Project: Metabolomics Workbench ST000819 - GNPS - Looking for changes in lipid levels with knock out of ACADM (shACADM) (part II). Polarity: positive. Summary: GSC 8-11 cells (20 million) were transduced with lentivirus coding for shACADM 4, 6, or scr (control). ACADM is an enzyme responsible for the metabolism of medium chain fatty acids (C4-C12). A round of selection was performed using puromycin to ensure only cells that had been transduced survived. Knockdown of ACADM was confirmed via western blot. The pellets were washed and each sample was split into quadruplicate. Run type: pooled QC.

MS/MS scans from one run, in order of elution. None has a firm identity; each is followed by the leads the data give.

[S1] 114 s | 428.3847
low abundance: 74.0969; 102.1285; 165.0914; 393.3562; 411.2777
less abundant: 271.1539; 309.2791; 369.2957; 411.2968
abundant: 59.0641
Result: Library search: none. No confident formula. Fragments with one fitting formula: 102.1285 C6H16N+, 74.0969 C4H12N+.

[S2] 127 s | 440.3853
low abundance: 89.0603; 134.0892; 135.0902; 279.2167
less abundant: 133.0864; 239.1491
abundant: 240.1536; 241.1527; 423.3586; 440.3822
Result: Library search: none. No confident formula. Precursor loses NH3 to 423.3586. Fragments with one fitting formula: 133.0864 C6H13O3+, 89.0603 C4H9O2+.

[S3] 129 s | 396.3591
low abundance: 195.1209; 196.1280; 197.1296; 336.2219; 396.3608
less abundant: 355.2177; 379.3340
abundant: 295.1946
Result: Composition C21H48NO5+; not identified further. What was isolated is the M+2 isotope of that ion.

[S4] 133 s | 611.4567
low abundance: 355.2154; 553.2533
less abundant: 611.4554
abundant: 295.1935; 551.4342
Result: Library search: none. Formula candidates: C41H59N2O2+, score 0.15. Precursor loses C2H4O2 to 551.4342.

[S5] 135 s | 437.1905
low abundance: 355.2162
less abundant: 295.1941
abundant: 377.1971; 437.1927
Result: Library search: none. Formula candidates: C25H29N2O3S+, score 0.09.

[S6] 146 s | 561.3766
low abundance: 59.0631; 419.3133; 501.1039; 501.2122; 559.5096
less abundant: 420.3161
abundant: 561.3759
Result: Best ion formula, uncertain: C28H58KO8+. This ion alone may not settle the call.

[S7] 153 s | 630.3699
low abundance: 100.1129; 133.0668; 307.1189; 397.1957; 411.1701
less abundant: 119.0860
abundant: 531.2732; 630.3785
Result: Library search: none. No confident formula. Fragments with one fitting formula: 119.0860 C9H11+, 100.1129 C6H14N+.

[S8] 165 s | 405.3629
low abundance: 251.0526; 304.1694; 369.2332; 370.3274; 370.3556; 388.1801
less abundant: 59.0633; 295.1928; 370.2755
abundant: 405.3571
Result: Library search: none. No confident formula. Precursor loses H2O + NH3 to 370.3274.
